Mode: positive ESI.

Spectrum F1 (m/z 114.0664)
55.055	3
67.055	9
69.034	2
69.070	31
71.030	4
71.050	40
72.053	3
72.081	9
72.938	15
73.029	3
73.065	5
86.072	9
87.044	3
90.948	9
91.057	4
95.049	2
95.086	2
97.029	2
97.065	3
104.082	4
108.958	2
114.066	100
Precursor loses CO to 86.072. Best ion formula, uncertain: C4H8N3O+. This scan alone may not settle the call. Eluted at 79 s.

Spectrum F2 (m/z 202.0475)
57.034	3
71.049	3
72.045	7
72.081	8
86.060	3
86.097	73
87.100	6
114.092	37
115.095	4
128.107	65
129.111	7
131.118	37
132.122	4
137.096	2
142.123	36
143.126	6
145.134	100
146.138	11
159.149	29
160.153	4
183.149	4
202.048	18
Low-mass fragments fit 72.045 C3H6NO+. No confident formula. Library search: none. Eluted at 85 s.

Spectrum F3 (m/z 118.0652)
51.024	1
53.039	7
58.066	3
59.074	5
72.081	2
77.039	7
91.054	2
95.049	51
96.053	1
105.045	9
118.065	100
Best ion formula, uncertain: C8H8N+. Eluted at 88 s.

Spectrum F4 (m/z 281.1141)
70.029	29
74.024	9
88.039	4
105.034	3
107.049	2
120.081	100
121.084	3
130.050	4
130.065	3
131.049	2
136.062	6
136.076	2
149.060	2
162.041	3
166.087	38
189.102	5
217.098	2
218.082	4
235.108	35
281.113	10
Precursor loses CH2O2 to 235.108. Fragments: 166.087 C9H12NO2+, 120.081 C8H10N+. [M+H]+ of C13H16N2O5; best candidate, uncertain: beta-aspartyl-phenylalanine, NC(CC(=O)NC(Cc1ccccc1)C(=O)O)C(=O)O. Eluted at 89 s.
Candidates for C13H16N2O5 [M+H]+, with the chance of each: beta-aspartyl-phenylalanine, NC(CC(=O)NC(Cc1ccccc1)C(=O)O)C(=O)O: 0.62; Asp-Phe, NC(CC(=O)O)C(=O)NC(Cc1ccccc1)C(=O)O: 0.05; other: 0.33

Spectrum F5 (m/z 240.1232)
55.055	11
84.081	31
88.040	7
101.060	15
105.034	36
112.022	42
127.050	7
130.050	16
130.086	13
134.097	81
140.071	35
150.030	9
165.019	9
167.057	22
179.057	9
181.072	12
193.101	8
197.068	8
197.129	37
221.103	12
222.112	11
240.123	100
Precursor loses H2O to 222.112. Main product ions: 134.097 C9H12N+, 105.034 C7H5O+. Best ion formula, uncertain: C12H18NO4+. Eluted at 92 s.

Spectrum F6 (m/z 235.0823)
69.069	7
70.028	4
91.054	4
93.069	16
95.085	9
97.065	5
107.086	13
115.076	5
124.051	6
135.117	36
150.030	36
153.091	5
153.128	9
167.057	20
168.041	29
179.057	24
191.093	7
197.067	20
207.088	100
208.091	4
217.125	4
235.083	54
Precursor loses CO to 207.088. Peaks explained: 207.088 C9H11N4O2+, 168.041 C6H6N3O3+, 150.030 C6H4N3O2+. Best ion formula, uncertain: C10H11N4O3+. Eluted at 92 s.

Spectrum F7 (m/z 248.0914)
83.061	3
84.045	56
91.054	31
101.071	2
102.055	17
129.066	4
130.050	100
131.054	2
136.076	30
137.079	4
Fragment formulas: 130.050 C5H8NO3+, 84.045 C4H6NO+. [M+H-H2O]+ of C13H15NO5; a weak lead is N-Phenylacetylglutamic acid, O=C(O)CCC(NC(=O)Cc1ccccc1)C(=O)O or something close to it. Eluted at 94 s.
Candidates for C13H15NO5 [M+H-H2O]+, with the chance of each: N-Phenylacetylglutamic acid, O=C(O)CCC(NC(=O)Cc1ccccc1)C(=O)O: 0.45; other: 0.55

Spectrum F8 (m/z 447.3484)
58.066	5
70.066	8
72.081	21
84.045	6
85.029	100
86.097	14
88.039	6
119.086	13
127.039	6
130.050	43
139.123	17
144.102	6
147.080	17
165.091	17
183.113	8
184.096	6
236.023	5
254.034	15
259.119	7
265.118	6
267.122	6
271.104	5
Low-mass fragments fit 139.123 C8H15N2+, 130.050 C5H8NO3+, 86.097 C5H12N+, 85.029 C4H5O2+, 72.081 C4H10N+. No confident formula. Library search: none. Eluted at 95 s.

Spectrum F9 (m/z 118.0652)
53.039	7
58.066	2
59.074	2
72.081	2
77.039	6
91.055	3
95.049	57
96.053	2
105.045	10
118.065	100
Fragments: 77.039 C6H5+, 53.039 C4H5+. Best ion formula, uncertain: C8H8N+. Eluted at 99 s.

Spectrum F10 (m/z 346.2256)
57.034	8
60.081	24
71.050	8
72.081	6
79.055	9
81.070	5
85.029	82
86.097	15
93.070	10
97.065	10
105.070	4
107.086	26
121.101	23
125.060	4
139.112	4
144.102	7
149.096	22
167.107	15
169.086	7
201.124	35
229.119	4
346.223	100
Peaks explained: 121.101 C9H13+, 107.086 C8H11+, 85.029 C4H5O2+, 60.081 C3H10N+. Best ion formula, uncertain: C17H32NO6+. Eluted at 110 s.

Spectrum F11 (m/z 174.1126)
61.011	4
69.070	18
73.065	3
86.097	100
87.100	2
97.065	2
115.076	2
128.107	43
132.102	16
Precursor loses C2H2O to 132.102, CH2O2 to 128.107. Fragment formulas: 128.107 C7H14NO+, 86.097 C5H12N+, 69.070 C5H9+. [M+H]+ of C8H15NO3; a weak lead is N-acetyl-l-leucine, CC(=O)NC(CC(C)C)C(=O)O or something close to it. Eluted at 114 s.
Candidates for C8H15NO3 [M+H]+, with the chance of each: N-acetyl-l-leucine, CC(=O)NC(CC(C)C)C(=O)O: 0.63; N-Acetyl-allo-isoleucine, CCC(C)C(NC(C)=O)C(=O)O: 0.06; N-acetyl-d-norleucine, CCCCC(NC(C)=O)C(=O)O: 0.06; other: 0.25

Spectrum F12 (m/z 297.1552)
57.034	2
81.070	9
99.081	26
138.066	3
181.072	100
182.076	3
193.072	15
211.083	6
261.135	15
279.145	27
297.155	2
Precursor loses H2O to 279.145, 2 H2O to 261.135. Assigned ions: 279.145 C13H19N4O3+, 181.072 C7H9N4O2+, 99.081 C6H11O+. Likely formula C13H20N4O4 ([M+H]+, ion C13H21N4O4+). Eluted at 117 s.
Candidates for C13H20N4O4 [M+H]+, with the chance of each: 1-(5,6-dihydroxyhexyl)-3,7-dimethylpurine-2,6-dione, Cn1cnc2c1c(=O)n(CCCCC(O)CO)c(=O)n2C: 0.08; 1-(4,5-dihydroxyhexyl)-3,7-dimethylpurine-2,6-dione, CC(O)C(O)CCCn1c(=O)c2c(ncn2C)n(C)c1=O: 0.05; other: 0.87

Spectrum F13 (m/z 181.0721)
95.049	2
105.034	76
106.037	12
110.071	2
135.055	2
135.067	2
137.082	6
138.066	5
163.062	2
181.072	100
Main product ions: 138.066 C6H8N3O+, 137.082 C6H9N4+. Ion formula C7H9N4O2+; adduct and structure open. Possibly formed in the source. Eluted at 117 s.

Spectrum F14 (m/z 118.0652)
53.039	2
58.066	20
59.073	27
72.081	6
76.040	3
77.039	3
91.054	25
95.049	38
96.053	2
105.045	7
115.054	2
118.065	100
Precursor loses HCN to 91.054. Fragment formulas: 91.054 C7H7+, 77.039 C6H5+. Ion formula C8H8N+; adduct and structure open. Eluted at 124 s.

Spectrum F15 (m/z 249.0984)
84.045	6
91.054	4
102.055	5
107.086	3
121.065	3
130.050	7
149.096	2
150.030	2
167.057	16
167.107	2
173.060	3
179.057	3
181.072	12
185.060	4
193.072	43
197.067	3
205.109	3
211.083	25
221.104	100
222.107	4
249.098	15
Precursor loses CO to 221.104. Fragment formulas: 221.104 C10H13N4O2+, 211.083 C8H11N4O3+, 193.072 C8H9N4O2+, 181.072 C7H9N4O2+, 167.057 C6H7N4O2+, 130.050 C5H8NO3+. Likely 1-(3-carboxypropyl)-3,7-dimethylxanthine, Cn1cnc2c1c(=O)n(CCCC(=O)O)c(=O)n2C (C11H14N4O4, [M+H-H2O]+). Class: Imidazopyrimidines. Eluted at 126 s.
Candidates for C11H14N4O4 [M+H-H2O]+, with the chance of each: 1-(3-carboxypropyl)-3,7-dimethylxanthine, Cn1cnc2c1c(=O)n(CCCC(=O)O)c(=O)n2C: 0.71; other: 0.29

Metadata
Source: Homo sapiens
Mass spectrometer: Q Exactive
Preparation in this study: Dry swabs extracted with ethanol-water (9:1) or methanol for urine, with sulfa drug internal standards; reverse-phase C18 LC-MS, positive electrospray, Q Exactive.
Method: C18 positive ESI, Q Exactive
Material: urine
Clinical group: healthy
Extract: methanol
Project: Amerindians UrbanizationGradient
Accession: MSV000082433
